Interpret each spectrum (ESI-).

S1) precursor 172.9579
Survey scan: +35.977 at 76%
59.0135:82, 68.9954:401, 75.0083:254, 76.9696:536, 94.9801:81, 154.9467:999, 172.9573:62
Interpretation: Reads as inorganic or metal-containing ion. Elutes at 6.8 min. Energy setting: 35.

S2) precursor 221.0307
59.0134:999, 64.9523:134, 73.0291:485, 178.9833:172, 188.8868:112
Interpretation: Small ions: 73.0291 C3H5O2-, 59.0134 C2H3O2-. Formula candidates: C8H13O3S2- 0.32; C7H9O8- 0.24. The spectrum may be mixed. Elutes at 6.8 min. Energy setting: 35.

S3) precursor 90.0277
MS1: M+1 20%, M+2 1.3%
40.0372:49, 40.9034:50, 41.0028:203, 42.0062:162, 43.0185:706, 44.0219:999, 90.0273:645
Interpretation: Ion formula C3H5O3-; adduct and structure open. What was isolated is the M+1 isotope of that ion. Elutes at 7.0 min. Energy setting: 35.

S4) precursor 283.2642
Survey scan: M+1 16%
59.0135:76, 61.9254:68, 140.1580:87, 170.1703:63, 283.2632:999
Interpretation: C18H35O2-; most likely C18H36O2 as [M-H]-. No structure assigned. Elutes at 6.8 min. Energy setting: 35.

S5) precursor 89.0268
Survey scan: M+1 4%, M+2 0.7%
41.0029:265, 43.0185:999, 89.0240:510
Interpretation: Best ion formula, uncertain: C2H3N2O2-. What was isolated is the M+2 isotope of that ion. Elutes at 7.0 min. Energy setting: 35.

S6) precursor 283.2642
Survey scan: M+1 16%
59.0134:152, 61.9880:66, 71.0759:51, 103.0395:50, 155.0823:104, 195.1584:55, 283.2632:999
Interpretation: Ion formula C18H35O2-; adduct and structure open. Elutes at 7.0 min. Energy setting: 35.

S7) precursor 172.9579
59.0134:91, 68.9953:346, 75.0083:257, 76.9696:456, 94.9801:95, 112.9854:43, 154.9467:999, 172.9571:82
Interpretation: Reads as inorganic or metal-containing ion. Elutes at 7.0 min. Energy setting: 35.

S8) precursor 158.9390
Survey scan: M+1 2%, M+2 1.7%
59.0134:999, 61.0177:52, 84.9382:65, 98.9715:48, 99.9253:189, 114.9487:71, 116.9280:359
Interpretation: Reads as inorganic or metal-containing ion. A better scan would help confirm this. Elutes at 7.0 min. Energy setting: 35.

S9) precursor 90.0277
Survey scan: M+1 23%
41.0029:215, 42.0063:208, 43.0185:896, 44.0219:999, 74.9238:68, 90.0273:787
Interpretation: Ion formula C3H5O3-; adduct and structure open. What was isolated is the M+1 isotope of that ion. Elutes at 6.9 min. Energy setting: 35.

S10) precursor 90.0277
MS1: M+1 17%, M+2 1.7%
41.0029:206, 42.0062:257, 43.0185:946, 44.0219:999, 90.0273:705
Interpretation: Ion formula C3H5O3-; adduct and structure open. What was isolated is the M+1 isotope of that ion. Elutes at 7.0 min. Energy setting: 35.

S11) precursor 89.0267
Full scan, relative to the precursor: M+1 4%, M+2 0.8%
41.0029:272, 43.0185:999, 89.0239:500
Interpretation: Best ion formula, uncertain: C2H3N2O2-. What was isolated is the M+2 isotope of that ion. Elutes at 7.1 min. Energy setting: 35.

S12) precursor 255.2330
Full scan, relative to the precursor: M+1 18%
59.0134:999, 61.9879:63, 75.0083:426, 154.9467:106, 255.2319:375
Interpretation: C16H31O2-; most likely C16H32O2 as [M-H]-. No structure assigned. Likely class: Fatty Acyls. Elutes at 7.0 min. Energy setting: 35.
Annotated peaks: 59.0134 C2H3O2- | 255.2319 C16H31O2- precursor

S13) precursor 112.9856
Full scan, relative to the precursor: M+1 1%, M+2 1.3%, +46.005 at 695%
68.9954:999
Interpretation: [M-H]- of C2HF3O2; a weak lead is Trifluoroacetic acid, O=C(O)C(F)(F)F or something close to it. Elutes at 6.9 min. Energy setting: 35.
Annotated peaks: 68.9954 CF3- (loss of CO2)
Structure candidates for C2HF3O2 [M-H]-, most likely first: Trifluoroacetic acid, O=C(O)C(F)(F)F (0.49) | other (0.51)

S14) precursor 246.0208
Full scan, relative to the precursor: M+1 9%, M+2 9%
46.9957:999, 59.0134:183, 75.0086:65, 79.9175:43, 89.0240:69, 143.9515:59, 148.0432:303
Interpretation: Precursor loses H3PO4 to 148.0432. Formula candidates: C5H13NO6PS- 0.51. The first would be C5H14NO6PS as [M-H]-. Under C5H13NO6PS-: assigned ions: 148.0432 C5H10NO2S-, 89.0240 C3H5O3-, 75.0086 C2H3O3-, 59.0134 C2H3O2-, 46.9957 CH3S-. Elutes at 7.0 min. Energy setting: 35.

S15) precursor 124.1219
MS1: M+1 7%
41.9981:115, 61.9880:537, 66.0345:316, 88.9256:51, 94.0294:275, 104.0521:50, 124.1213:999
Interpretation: Not annotated. Elutes at 7.1 min. Energy setting: 35.

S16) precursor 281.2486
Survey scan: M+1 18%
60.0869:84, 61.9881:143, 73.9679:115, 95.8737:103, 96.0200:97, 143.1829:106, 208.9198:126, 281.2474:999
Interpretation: Best ion formula, uncertain: C18H33O2-. Elutes at 7.0 min. Energy setting: 35.

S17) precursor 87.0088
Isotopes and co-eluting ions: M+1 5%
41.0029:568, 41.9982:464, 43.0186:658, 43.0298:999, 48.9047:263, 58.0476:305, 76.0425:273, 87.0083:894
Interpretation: Ion formula C3H3O3-; adduct and structure open. Some main peaks are unassigned, so the spectrum may be mixed. Elutes at 6.9 min. Energy setting: 35.

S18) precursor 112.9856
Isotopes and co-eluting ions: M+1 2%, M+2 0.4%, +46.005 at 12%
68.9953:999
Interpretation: [M-H]- of C2HF3O2; a weak lead is Trifluoroacetic acid, O=C(O)C(F)(F)F or something close to it. Likely class: Carboxylic acids and derivatives. Elutes at 7.0 min. Energy setting: 35.
Annotated peaks: 68.9953 CF3- (loss of CO2)
Structure candidates for C2HF3O2 [M-H]-, most likely first: Trifluoroacetic acid, O=C(O)C(F)(F)F (0.49) | other (0.51)

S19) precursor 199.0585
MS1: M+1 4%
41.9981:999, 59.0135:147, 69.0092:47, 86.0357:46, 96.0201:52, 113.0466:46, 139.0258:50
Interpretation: Best ion formula, uncertain: C5H7N6O3-. Elutes at 7.0 min. Energy setting: 35.
Annotated peaks: 41.9981 CNO- | 69.0092 C2HN2O- | 96.0201 C3H2N3O- | 139.0258 C4H3N4O2- (loss of CH4N2O)

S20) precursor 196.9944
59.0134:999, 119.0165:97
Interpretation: Best ion formula, uncertain: C5H9O4S2-. Elutes at 6.8 min. Energy setting: 35.
Annotated peaks: 59.0134 C2H3O2- | 119.0165 C4H7O2S- (loss of CH2O2S)
Structure candidates for C4H8O2S2 [M+HCOO]-, most likely first: 1,4-Dithiane-2,5-diol, OC1CSC(O)CS1 (0.24) | other (0.76)

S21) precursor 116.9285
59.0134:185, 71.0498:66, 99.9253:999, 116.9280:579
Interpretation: Reads as inorganic or metal-containing ion. A better scan would help confirm this. Elutes at 7.0 min. Energy setting: 35.

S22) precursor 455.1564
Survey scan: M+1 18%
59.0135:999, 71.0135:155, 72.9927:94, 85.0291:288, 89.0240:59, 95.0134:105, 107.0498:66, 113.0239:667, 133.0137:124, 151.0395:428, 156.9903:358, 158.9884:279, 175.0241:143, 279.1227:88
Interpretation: Best ion formula, uncertain: C21H27O11-. Elutes at 6.9 min. Energy setting: 35.
Annotated peaks: 59.0135 C2H3O2- | 71.0135 C3H3O2- | 72.9927 C2HO3- | 85.0291 C4H5O2- | 89.0240 C3H5O3- | 95.0134 C5H3O2- | 107.0498 C7H7O- | 113.0239 C5H5O3- | 133.0137 C4H5O5- | 151.0395 C8H7O3- | 175.0241 C6H7O6- | 279.1227 C15H19O5-

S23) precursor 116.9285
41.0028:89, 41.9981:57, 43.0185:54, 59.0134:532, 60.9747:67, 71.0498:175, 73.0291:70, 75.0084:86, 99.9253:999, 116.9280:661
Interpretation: Reads as inorganic or metal-containing ion. A better scan would help confirm this. Elutes at 7.0 min. Energy setting: 35.

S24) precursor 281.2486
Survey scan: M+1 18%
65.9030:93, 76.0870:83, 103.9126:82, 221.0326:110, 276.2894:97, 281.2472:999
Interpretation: Best ion formula, uncertain: C18H33O2-. Elutes at 7.0 min. Energy setting: 35.

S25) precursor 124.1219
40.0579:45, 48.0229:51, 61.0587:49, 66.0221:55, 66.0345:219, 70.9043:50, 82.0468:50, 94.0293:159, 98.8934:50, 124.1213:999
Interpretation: Unassigned. Elutes at 6.9 min. Energy setting: 35.

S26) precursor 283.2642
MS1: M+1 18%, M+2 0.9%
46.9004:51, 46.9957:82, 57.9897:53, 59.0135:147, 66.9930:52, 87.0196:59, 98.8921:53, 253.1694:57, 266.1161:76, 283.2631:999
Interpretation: C18H35O2-; most likely C18H36O2 as [M-H]-. No structure assigned. Elutes at 6.9 min. Energy setting: 35.

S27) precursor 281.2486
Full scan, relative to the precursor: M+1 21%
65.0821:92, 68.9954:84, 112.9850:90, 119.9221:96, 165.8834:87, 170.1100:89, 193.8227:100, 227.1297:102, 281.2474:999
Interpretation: Best ion formula, uncertain: C18H33O2-. Elutes at 6.9 min. Energy setting: 35.

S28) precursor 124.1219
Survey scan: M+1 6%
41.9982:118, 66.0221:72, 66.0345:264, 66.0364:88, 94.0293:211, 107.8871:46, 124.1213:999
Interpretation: No annotation. Elutes at 7.0 min. Energy setting: 35.

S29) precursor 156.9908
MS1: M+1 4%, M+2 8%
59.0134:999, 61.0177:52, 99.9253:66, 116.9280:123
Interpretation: Precursor loses H3PO4 to 59.0134. Small ions: 59.0134 C2H3O2-. Elutes at 7.0 min. Energy setting: 35.

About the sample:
Sample origin: Homo sapiens
Instrument: Thermo Orbitrap Fusion Lumos Tribrid
Study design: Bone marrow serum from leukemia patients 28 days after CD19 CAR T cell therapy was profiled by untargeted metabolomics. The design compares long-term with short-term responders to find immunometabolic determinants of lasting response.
Method: HILIC negative
Clinical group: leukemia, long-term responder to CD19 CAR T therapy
Material: bone marrow serum
Time: day 28 after CAR T infusion
Treatment: CD19 CAR T cell therapy
Dataset: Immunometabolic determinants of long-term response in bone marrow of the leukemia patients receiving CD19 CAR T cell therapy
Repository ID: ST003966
